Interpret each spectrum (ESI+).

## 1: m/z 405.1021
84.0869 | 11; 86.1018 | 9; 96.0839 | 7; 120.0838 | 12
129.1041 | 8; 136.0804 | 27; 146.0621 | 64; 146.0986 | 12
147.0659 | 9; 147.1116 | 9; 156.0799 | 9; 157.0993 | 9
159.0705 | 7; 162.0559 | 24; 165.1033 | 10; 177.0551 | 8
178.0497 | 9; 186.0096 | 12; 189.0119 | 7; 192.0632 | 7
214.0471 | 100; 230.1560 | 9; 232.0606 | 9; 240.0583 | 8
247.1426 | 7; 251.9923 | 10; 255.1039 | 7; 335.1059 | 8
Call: Ion formula probably C20H18N2NaO6+. Another ion of the same compound would help confirm this. tR 3.1 min.

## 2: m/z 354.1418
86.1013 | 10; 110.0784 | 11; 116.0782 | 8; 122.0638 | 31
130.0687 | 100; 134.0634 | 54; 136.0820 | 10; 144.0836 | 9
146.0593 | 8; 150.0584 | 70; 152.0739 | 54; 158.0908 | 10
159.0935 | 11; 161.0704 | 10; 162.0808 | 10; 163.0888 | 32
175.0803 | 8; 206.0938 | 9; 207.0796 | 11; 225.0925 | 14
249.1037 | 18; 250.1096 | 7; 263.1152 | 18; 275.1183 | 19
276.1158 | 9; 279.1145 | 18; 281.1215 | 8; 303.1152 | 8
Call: Ion formula probably C19H20N3O4+. This scan alone may not settle the call. Much of the strong signal is not assigned to this ion. tR 3.3 min.

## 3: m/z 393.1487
84.0869 | 2; 110.0752 | 2; 136.0776 | 3; 204.0921 | 5
216.0885 | 100; 217.0917 | 10; 218.1019 | 5 <C9H16NO5+>; 225.0643 | 5
226.0749 | 3; 227.0823 | 3; 230.1043 | 15; 240.0870 | 69
241.0902 | 12; 246.0980 | 13; 258.0991 | 5; 268.0817 | 7
269.0779 | 2; 272.1154 | 5; 300.1076 | 23; 301.1107 | 6
Call: [M+H]+ of C16H20N6O6; best candidate, uncertain: COC(=O)NC(C(=O)OC)C(O)Cc1c(C)nc2n(C)c3nc[nH]c3c(=O)n12. Class: Carboxylic acids and derivatives. tR 3.1 min.
Candidates for C16H20N6O6 [M+H]+, with the chance of each: COC(=O)NC(C(=O)OC)C(O)Cc1c(C)nc2n(C)c3nc[nH]c3c(=O)n12 (0.63); COC(=O)NC(CC(O)c1c(C)nc2n(C)c3nc[nH]c3c(=O)n12)C(=O)OC (in silico) (0.03); not listed (0.34)

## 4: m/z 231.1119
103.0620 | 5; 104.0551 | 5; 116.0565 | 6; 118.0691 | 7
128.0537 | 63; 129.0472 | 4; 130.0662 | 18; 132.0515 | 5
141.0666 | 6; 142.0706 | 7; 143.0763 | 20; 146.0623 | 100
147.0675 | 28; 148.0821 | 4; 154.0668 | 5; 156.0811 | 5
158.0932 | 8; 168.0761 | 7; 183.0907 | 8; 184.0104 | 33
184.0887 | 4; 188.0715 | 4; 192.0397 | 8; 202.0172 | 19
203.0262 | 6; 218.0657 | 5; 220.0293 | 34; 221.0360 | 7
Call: Ion C13H15N2O2+, likely [M+H]+ of C13H14N2O2; structure open. Much of the strong signal is not assigned to this ion. tR 3.1 min.

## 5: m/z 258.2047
81.0738 | 5; 90.0382 | 5; 91.0590 | 7; 95.0896 | 11
103.0535 | 6 <C8H7+>; 105.0694 | 9 <C8H9+>; 107.0891 | 13; 109.1060 | 12
116.0653 | 7; 119.0896 | 8; 123.0836 | 17; 129.0739 | 8
137.0602 | 9 <C8H9O2+>; 155.0744 | 8; 187.0801 | 6; 194.1517 | 8
194.1895 | 5 <C13H24N+ (loss of CH2O2 + H2O)>; 205.0193 | 5; 217.0816 | 7; 222.1855 | 100 <C14H24NO+ (loss of 2 H2O)>
223.1920 | 14; 234.9497 | 8; 240.1956 | 96 <C14H26NO2+ (loss of H2O)>; 241.1991 | 15
242.2089 | 7; 249.0914 | 8; 252.9541 | 11; 258.2039 | 8 <precursor>
Call: Ion C14H28NO3+, likely [M+H]+ of C14H27NO3; structure open. tR 3.3 min.

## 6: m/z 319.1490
110.0754 | 16; 111.0596 | 15; 120.0841 | 19; 126.0694 | 14
132.0468 | 14; 134.0628 | 11; 140.0841 | 9; 148.0420 | 10
150.0560 | 26 <C8H8NO2+>; 151.0620 | 26 <C6H7N4O+>; 162.0586 | 11; 174.0511 | 9
187.0890 | 16; 202.1032 | 11; 203.0838 | 30; 229.0975 | 9
231.0763 | 100 <C12H11N2O3+ (loss of C2H8N4)>; 232.0793 | 23; 232.1082 | 15 <C12H14N3O2+ (loss of C2H5N3O)>; 233.0902 | 15 <C10H11N5O2+•>
233.1409 | 22 <C12H17N4O+ (loss of C2H2N2O2)>; 246.0931 | 10; 257.1018 | 17 <C13H13N4O2+ (loss of CH6N2O)>; 259.1154 | 42
260.1196 | 11; 277.1293 | 70 <C13H17N4O3+ (loss of CH2N2)>; 278.1325 | 13; 302.1212 | 28
Call: Ion formula probably C14H19N6O3+. This scan alone may not settle the call. tR 2.9 min.

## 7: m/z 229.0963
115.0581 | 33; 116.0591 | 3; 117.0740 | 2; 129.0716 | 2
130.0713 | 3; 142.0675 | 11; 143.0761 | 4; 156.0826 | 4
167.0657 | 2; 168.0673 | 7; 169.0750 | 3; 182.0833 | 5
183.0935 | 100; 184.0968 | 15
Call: Ion formula C13H13N2O2+; adduct and structure open. This scan alone may not settle the call. tR 3.1 min.

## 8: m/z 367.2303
84.0867 | 7; 86.1002 | 13; 107.0535 | 9; 116.0751 | 6
120.0850 | 7; 126.0925 | 7 <C7H12NO+>; 130.0892 | 8; 134.0994 | 5
137.0768 | 20; 151.1293 | 6; 154.0617 | 5 <C6H8N3O2+>; 162.0591 | 8
162.0906 | 7; 164.0823 | 7 <C8H10N3O+>; 165.0679 | 5; 169.1031 | 6
170.0989 | 6; 178.1086 | 10 <C7H16NO4+>; 179.1190 | 100 <C10H15N2O+>; 180.1245 | 9
195.1101 | 7 <C5H15N4O4+>; 197.1256 | 7 <C5H17N4O4+>; 200.1459 | 6; 229.1308 | 6 <C9H17N4O3+>
232.1301 | 5 <C9H18N3O4+>; 283.1198 | 5; 304.2027 | 6 <C17H26N3O2+ (loss of CH5NO2)>; 350.2060 | 20 <C18H28N3O4+ (loss of NH3)>
Call: Ion C18H31N4O4+, likely [M+H]+ of C18H30N4O4; structure open. This scan alone may not settle the call. tR 2.9 min.

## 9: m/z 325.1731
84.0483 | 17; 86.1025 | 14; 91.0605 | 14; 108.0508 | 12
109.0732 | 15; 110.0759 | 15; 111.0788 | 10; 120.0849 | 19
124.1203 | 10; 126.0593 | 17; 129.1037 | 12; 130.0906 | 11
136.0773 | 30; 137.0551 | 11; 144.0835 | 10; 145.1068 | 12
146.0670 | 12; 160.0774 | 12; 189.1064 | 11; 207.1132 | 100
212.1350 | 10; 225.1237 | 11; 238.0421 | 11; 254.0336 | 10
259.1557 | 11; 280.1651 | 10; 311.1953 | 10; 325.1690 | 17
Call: Low-mass fragments fit 129.1037 C6H13N2O+. tR 2.9 min.

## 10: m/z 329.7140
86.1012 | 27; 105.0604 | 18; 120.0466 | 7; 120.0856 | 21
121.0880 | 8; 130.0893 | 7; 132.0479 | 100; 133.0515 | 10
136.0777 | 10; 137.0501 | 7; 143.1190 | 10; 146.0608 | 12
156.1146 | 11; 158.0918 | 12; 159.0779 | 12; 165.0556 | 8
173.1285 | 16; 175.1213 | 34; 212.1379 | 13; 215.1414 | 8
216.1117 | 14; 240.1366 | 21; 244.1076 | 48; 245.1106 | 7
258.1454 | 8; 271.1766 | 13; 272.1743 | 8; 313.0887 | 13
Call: Unassigned. tR 3.0 min.

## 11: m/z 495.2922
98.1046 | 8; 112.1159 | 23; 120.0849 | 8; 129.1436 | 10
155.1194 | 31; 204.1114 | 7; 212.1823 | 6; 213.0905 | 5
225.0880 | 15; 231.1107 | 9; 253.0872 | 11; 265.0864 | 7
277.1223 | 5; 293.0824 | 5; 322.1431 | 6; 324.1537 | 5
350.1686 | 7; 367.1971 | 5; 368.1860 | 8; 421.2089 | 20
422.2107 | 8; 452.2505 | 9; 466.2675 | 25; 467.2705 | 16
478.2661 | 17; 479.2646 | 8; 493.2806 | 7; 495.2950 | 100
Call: Ion formula C28H39N4O4+; adduct and structure open. This scan alone may not settle the call. tR 3.2 min.

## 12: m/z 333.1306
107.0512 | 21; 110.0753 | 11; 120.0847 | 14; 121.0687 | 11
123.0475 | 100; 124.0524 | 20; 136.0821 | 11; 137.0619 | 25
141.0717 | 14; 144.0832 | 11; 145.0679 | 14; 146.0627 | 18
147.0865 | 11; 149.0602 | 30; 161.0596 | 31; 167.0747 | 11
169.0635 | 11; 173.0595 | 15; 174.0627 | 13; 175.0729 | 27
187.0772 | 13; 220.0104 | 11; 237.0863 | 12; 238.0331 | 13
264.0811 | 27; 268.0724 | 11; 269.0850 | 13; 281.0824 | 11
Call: Ion formula probably C18H21O6+. Much of the strong signal is not assigned to this ion. tR 3.2 min.

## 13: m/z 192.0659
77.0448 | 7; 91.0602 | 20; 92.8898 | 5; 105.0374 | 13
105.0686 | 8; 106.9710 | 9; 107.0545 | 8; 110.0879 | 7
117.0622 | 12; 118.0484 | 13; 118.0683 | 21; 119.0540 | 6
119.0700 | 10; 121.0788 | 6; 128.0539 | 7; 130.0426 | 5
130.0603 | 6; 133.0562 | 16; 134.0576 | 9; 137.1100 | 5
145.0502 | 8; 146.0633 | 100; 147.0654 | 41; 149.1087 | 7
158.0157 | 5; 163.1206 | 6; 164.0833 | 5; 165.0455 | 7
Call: Ion formula C10H10NO3+; adduct and structure open. Much of the strong signal is not assigned to this ion. tR 3.0 min.

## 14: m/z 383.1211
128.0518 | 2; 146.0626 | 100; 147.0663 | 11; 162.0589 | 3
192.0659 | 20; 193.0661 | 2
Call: Ion formula C20H19N2O6+; adduct and structure open. Another ion of the same compound would help confirm this. Much of the strong signal is not assigned to this ion. tR 3.1 min.

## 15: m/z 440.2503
100.0799 | 9; 107.0538 | 12; 110.0770 | 13; 112.1158 | 11
119.0397 | 8; 120.0886 | 10; 121.0302 | 7; 132.0522 | 7
136.0774 | 14; 140.0503 | 9 <C10H6N+>; 147.0462 | 22; 152.0728 | 7
203.1129 | 7; 204.1066 | 13; 244.1121 | 12; 246.1122 | 35 <C14H16NO3+>
253.0885 | 26; 254.0828 | 9 <C15H12NO3+>; 255.0939 | 7; 315.0842 | 7
330.1171 | 10; 352.1534 | 100 <C21H22NO4+ (loss of C4H12N2)>; 353.1565 | 20; 369.1761 | 34
370.1782 | 13; 423.2262 | 38 <C25H31N2O4+ (loss of NH3)>; 424.2269 | 16; 440.2537 | 31 <precursor>
Call: Ion formula probably C25H34N3O4+. The call may need more than this one scan. tR 3.0 min.

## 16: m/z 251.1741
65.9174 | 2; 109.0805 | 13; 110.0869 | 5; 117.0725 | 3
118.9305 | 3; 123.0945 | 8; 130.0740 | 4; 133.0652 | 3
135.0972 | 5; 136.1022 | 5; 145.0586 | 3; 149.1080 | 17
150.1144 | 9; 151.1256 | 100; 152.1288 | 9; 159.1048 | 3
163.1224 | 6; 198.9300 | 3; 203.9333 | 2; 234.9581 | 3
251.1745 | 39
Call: Ion formula probably C14H23N2O2+. This scan alone may not settle the call. Much of the strong signal is not assigned to this ion. tR 2.9 min.

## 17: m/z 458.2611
86.0996 | 16; 110.0754 | 14; 112.1139 | 9; 123.0491 | 9
130.0916 | 10; 136.0802 | 35; 176.0785 | 8; 201.0537 | 12
201.1258 | 6; 205.1359 | 14; 206.1173 | 100 <C12H16NO2+>; 207.1194 | 14
221.1309 | 26; 222.0555 | 6 <C14H8NO2+>; 222.1114 | 37 <C12H16NO3+>; 223.1157 | 11
223.1467 | 7; 227.1052 | 9; 229.1233 | 7 <C15H17O2+>; 236.1289 | 10 <C13H18NO3+>
256.0624 | 7 <C14H10NO4+>; 276.2051 | 8; 293.1837 | 8; 294.1912 | 7
310.2100 | 6; 323.0934 | 10; 351.0900 | 7; 458.2655 | 22 <precursor>
Call: Ion C25H36N3O5+, likely [M+H]+ of C25H35N3O5; structure open. Class: Phenols. This scan alone may not settle the call. tR 3.3 min.
Candidates for C25H35N3O5 [M+H]+, with the chance of each: O=C(CCc1ccc(O)c(O)c1)NCCCCNCCCNC(=O)CCc1cccc(O)c1 (in silico) (0.14); O=C(CCc1ccc(O)c(O)c1)NCCCCNCCCNC(=O)CCc1ccc(O)cc1 (in silico) (0.03); not listed (0.83)

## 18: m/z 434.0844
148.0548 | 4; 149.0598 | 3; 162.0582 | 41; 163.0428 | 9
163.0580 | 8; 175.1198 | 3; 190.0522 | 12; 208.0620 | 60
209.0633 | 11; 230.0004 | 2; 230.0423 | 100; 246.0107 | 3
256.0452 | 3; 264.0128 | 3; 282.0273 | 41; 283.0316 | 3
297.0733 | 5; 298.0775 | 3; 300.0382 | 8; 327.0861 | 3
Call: Ranked ion formulas (unconfirmed): C15H20N3O10S+ (100% of fragment height). tR 2.8 min.

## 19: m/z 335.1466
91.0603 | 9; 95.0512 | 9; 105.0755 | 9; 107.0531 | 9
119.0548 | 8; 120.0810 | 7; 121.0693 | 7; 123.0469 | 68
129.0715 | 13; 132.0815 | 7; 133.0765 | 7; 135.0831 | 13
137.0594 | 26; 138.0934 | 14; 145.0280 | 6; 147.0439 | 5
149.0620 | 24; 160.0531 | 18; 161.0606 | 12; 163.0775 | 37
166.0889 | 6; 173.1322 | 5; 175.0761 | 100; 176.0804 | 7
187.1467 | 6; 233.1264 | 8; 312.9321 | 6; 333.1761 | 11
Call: Ion C18H23O6+, likely [M+H]+ of C18H22O6; structure open. Much of the strong signal is not assigned to this ion. tR 3.3 min.

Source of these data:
Organism: Mus musculus
Instrument: maXis 4G
Material: feces
Extract: methanol-water (7:3)
Treatment: phenylalanocholic, leucocholic and tyrosocholic acid gavage
Time: time point 2
Data set: Bile acids gavage experiment
MassIVE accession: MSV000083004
